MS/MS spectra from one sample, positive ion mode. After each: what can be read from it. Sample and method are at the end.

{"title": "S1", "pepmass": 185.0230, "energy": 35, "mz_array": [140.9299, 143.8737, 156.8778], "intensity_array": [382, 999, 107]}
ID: Likely inorganic or metal-containing ion. Confidence 0.65. Observed at 9.6 min.

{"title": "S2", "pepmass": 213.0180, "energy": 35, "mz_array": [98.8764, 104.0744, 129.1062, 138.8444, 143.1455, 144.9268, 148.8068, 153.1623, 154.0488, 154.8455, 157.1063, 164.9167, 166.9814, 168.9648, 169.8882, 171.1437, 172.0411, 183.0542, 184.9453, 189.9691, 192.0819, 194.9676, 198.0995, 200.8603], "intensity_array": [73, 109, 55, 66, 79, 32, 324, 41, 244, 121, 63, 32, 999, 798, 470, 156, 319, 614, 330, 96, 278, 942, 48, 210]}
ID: Likely inorganic or metal-containing ion. Confidence 0.65. Observed at 9.7 min.

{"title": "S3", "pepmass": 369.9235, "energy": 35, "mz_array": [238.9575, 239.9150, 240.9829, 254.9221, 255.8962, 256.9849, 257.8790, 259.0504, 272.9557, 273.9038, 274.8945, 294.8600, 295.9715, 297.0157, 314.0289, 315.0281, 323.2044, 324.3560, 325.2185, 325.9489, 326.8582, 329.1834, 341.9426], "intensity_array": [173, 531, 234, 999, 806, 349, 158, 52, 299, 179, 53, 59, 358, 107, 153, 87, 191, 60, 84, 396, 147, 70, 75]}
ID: Likely inorganic or metal-containing ion. Confidence 0.65. The spectrum may be mixed. Observed at 9.9 min.

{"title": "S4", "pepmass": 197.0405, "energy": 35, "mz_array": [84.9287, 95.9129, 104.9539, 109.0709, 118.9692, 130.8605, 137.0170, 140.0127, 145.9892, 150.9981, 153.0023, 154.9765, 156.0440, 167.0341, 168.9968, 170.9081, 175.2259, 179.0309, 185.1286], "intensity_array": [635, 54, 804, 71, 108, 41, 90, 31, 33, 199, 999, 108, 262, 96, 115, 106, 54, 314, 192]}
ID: Losses from the precursor: H2O to 179.0309, C2H6O to 150.9981. Observed at 10.0 min.

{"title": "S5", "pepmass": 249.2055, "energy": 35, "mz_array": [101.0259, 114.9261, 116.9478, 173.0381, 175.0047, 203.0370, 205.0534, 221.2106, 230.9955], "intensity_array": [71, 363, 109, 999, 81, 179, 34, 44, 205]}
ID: The ion is C13H29O4+. This scan alone may not settle the call. Much of the strong signal is not assigned to this ion. Observed at 10.3 min.

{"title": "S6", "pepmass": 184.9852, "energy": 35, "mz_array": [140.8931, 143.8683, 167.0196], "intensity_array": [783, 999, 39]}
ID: Likely inorganic or metal-containing ion. Confidence 0.65. The spectrum may be mixed. Observed at 10.5 min.

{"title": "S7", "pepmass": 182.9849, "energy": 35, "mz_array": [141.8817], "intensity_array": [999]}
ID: Likely inorganic or metal-containing ion. Confidence 0.65. Observed at 10.5 min.

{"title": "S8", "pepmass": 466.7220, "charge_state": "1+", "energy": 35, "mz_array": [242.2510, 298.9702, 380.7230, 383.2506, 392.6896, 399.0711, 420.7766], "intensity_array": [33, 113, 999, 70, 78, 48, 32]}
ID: Likely inorganic or metal-containing ion. Confidence 0.65. Observed at 10.9 min.

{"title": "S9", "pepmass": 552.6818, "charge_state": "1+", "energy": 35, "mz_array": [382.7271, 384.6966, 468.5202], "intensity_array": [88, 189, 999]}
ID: Likely inorganic or metal-containing ion. Confidence 0.65. Observed at 11.0 min.

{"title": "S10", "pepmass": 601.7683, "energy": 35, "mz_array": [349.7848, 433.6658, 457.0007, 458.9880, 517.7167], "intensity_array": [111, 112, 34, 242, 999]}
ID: Likely inorganic or metal-containing ion. Confidence 0.65. Observed at 11.6 min.

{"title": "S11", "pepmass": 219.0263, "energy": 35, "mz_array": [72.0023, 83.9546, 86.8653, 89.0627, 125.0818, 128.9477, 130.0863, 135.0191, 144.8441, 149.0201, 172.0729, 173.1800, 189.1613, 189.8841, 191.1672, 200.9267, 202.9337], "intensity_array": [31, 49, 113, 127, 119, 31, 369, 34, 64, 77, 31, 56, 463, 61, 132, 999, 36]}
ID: Unknown. Observed at 11.6 min.

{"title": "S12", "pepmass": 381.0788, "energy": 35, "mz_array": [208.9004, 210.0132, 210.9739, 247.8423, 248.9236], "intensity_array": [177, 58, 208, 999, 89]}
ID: Likely inorganic or metal-containing ion. Confidence 0.65. Observed at 11.6 min.

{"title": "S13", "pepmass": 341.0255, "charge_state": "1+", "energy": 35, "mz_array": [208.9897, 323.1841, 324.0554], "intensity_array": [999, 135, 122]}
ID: Candidate ion formulas, none certain: C13H13N2O5S2+ (54% of fragment height). Observed at 11.7 min.

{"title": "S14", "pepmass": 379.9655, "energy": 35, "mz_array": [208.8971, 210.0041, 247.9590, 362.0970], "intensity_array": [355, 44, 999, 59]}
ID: Likely inorganic or metal-containing ion. Confidence 0.65. Observed at 11.7 min.

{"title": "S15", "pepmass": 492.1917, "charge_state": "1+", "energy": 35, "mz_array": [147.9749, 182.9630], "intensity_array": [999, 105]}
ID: Unassigned. Observed at 12.5 min.

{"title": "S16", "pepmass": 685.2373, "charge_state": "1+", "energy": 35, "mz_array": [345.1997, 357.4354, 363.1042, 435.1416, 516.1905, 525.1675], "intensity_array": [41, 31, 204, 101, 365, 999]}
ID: Candidate ion formulas, none certain: C35H38N2NaO11+ (94% of fragment height). Observed at 12.5 min.

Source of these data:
Listed for the study as a whole: Petroselinum crispum, blank sample
Mass spectrometer: LTQ-FT (Thermo Fisher Scientific)
This injection: cultivar: Paramount; tissue: shoot; treatment: greenhouse grown, 34S labeled; organism: Petroselinum crispum
Project: LC-MS analysis of parsley
Repository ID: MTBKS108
